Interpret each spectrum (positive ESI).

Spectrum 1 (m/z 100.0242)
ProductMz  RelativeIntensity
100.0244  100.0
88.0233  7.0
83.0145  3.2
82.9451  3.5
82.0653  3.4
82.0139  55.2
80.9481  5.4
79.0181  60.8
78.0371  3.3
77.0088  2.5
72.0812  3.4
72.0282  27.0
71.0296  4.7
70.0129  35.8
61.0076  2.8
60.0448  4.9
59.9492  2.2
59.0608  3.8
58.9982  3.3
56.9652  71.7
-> Losses from the precursor: H2O to 82.0139, CH2O to 70.0129. Observed at 0.3 min.

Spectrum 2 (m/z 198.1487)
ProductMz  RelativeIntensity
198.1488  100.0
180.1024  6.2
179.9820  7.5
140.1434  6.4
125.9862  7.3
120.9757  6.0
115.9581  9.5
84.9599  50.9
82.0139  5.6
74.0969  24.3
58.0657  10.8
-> Tentative composition C11H20NO2+. Observed at 0.4 min.

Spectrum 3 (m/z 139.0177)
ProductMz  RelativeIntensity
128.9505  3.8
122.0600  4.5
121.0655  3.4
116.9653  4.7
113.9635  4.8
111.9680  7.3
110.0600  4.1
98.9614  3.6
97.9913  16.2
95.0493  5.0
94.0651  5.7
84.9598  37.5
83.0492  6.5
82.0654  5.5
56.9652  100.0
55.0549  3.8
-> Unassigned. Observed at 0.5 min.

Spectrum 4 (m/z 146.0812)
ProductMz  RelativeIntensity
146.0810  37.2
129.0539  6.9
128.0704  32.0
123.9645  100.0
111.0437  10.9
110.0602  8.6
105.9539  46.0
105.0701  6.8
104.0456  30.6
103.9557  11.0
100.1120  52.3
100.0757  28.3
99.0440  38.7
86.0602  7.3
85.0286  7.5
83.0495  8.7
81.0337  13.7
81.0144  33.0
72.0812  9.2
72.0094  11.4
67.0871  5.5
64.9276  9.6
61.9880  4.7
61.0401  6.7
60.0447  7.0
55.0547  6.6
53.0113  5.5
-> Tentative composition C6H12NO3+. Some main peaks are unassigned, so the spectrum may be mixed. Observed at 4.4 min.

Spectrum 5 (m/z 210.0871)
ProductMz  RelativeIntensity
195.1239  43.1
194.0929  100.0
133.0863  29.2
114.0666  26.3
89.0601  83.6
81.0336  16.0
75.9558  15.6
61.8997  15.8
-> Tentative composition C9H12N3O3+. Observed at 5.7 min.

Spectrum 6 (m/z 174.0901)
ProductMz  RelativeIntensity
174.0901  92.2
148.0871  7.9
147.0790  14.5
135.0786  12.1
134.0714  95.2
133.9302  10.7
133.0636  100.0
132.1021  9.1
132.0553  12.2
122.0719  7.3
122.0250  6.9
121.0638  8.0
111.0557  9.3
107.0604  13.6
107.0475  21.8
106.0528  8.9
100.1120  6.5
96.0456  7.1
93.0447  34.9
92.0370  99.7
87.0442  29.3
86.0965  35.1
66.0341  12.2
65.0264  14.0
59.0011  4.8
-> Losses from the precursor: HCN to 147.0790. By mass alone: 132.0553 C7H6N3+, 107.0604 C6H7N2+, 100.1120 C6H14N+, 86.0965 C5H12N+, 66.0341 C4H4N+. Possible markers: 86.0965 (leucine or isoleucine immonium). Observed at 6.6 min.

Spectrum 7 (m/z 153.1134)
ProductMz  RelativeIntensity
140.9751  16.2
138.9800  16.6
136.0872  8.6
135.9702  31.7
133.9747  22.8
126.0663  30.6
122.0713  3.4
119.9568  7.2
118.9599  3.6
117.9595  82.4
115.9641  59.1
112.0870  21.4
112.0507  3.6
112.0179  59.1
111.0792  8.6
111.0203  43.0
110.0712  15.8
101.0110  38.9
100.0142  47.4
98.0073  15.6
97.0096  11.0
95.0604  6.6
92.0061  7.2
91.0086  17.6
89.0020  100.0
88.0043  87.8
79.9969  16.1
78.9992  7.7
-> Tentative composition C7H13N4+. Some main peaks are unassigned, so the spectrum may be mixed. Observed at 6.8 min.

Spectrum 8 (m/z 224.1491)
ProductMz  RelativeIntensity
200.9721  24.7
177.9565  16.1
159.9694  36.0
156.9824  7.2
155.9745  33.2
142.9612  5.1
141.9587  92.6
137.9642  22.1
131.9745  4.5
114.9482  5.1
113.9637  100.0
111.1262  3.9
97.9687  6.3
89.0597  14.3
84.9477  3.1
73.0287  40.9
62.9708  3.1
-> Tentative composition C9H22NO5+. Some main peaks are unassigned, so the spectrum may be mixed. Observed at 8.7 min.

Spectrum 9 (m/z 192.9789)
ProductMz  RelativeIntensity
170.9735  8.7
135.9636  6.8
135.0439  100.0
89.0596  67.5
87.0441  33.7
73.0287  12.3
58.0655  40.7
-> By mass alone: 73.0287 C3H5O2+. Observed at 9.0 min.

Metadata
Source given for the study: environmental samples
Instrument: Q Exactive
Preparation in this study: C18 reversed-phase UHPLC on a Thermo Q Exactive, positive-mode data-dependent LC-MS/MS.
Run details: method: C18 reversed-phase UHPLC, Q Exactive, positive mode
Project: EMP 500 Metabolomics
